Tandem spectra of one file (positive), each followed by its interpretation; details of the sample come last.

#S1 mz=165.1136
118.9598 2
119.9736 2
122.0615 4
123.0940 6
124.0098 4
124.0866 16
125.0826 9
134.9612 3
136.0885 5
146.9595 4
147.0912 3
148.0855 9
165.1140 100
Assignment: Ion formula probably C8H13N4+. Confidence 0.81. It comes off at 845 s.
Assigned peaks: m/z 165.1140 C8H13N4+ (precursor) | m/z 148.0855 C8H10N3+ loss of NH3 | m/z 125.0826 C5H9N4+ loss of C3H4 | m/z 124.0866 C6H10N3+ loss of C2H3N

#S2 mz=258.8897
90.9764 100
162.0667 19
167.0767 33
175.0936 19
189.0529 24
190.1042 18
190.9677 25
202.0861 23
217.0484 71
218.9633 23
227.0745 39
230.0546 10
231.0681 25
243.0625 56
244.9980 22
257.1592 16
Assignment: Likely salt cluster ion: CH5O4Cl2Na3K+. This scan alone may not settle the call. Confidence 0.94. It comes off at 846 s.

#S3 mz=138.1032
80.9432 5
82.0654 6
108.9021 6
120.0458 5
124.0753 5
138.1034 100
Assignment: Ion formula probably C7H12N3+. This scan alone may not settle the call. It comes off at 847 s.

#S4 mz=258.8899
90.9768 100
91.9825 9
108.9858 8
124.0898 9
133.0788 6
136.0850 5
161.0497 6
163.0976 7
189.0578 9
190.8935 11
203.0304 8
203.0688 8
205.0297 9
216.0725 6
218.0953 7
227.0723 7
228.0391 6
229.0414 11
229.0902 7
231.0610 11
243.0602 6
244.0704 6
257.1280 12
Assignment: Likely salt cluster ion: CH5O4Cl2Na3K+. This scan alone may not settle the call. Confidence 0.94. It comes off at 848 s.

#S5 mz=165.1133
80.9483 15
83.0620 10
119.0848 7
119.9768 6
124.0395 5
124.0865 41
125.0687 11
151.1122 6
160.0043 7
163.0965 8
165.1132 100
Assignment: Ion formula probably C8H13N4+. This scan alone may not settle the call. It comes off at 849 s.

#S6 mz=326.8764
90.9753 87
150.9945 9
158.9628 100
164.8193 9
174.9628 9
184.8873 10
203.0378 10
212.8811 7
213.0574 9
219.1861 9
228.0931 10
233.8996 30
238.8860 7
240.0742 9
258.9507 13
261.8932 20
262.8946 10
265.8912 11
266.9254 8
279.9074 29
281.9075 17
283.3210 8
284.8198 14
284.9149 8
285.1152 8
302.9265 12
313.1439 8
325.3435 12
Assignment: Reads as inorganic or metal-containing ion. This scan alone may not settle the call. Confidence 0.75. It comes off at 849 s.

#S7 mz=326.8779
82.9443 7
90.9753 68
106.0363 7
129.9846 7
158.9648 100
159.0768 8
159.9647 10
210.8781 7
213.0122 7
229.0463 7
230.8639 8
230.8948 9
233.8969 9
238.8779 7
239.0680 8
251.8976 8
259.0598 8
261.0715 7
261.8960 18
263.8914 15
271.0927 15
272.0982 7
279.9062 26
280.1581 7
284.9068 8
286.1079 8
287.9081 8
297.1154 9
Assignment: Reads as inorganic or metal-containing ion. This scan alone may not settle the call. Confidence 0.77. It comes off at 850 s.

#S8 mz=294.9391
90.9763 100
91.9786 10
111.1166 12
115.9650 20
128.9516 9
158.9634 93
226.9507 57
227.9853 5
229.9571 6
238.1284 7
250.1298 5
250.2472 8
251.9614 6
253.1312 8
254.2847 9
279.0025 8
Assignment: Likely salt cluster ion: C4O4F6Na3+. Confidence 0.97. It comes off at 850 s.

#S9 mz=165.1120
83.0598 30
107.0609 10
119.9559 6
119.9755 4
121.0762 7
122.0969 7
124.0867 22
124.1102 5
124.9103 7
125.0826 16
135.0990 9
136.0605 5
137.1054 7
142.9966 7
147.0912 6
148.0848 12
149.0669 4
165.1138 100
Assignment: The ion is C8H13N4+. This scan alone may not settle the call. Confidence 0.92. It comes off at 852 s.
Assigned peaks: m/z 165.1138 C8H13N4+ (precursor) | m/z 125.0826 C5H9N4+ loss of C3H4 | m/z 124.0867 C6H10N3+ loss of C2H3N | m/z 121.0762 C7H9N2+ loss of CH4N2 | m/z 107.0609 C6H7N2+ loss of C2H6N2 | m/z 83.0598 C4H7N2+ loss of C4H6N2

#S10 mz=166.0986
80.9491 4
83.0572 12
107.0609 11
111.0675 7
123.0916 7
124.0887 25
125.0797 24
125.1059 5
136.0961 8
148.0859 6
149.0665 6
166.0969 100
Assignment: Ion formula probably C8H12N3O+. This scan alone may not settle the call. It comes off at 854 s.

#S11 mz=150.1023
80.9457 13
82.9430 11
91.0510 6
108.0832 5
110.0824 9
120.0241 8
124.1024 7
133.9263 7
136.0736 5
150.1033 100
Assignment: Ion formula probably C8H12N3+. This scan alone may not settle the call. It comes off at 855 s.

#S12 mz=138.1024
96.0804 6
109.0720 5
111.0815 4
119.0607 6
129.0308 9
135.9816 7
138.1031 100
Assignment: Ion formula probably C7H12N3+. It comes off at 856 s.

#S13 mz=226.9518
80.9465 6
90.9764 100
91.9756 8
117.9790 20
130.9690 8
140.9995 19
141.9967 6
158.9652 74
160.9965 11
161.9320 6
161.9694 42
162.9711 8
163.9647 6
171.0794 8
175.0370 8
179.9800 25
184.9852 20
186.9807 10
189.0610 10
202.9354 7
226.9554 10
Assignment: Reads as inorganic or metal-containing ion. Confidence 0.80. It comes off at 857 s.

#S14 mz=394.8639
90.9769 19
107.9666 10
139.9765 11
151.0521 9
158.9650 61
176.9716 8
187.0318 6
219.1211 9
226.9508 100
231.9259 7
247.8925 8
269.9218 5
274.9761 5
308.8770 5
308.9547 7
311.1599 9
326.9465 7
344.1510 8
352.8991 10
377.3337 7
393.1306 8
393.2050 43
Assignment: Reads as inorganic or metal-containing ion. Confidence 0.80. It comes off at 858 s.

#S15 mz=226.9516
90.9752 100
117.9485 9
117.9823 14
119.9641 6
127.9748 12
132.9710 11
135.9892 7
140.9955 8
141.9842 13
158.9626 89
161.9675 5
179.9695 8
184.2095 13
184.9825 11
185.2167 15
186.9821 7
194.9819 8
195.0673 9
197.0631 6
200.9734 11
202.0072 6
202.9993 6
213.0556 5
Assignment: Reads as inorganic or metal-containing ion. Confidence 0.80. It comes off at 860 s.

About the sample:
Organism or sample type: Citrus sinensis
Instrument: maXis 4G
Preparation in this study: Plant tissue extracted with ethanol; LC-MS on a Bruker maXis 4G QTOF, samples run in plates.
Run details: health: Survivor; material: Leaf; hlb disease rating: 2; strain: Parson Brown; genotype: rootstock: Sour Orange
Study: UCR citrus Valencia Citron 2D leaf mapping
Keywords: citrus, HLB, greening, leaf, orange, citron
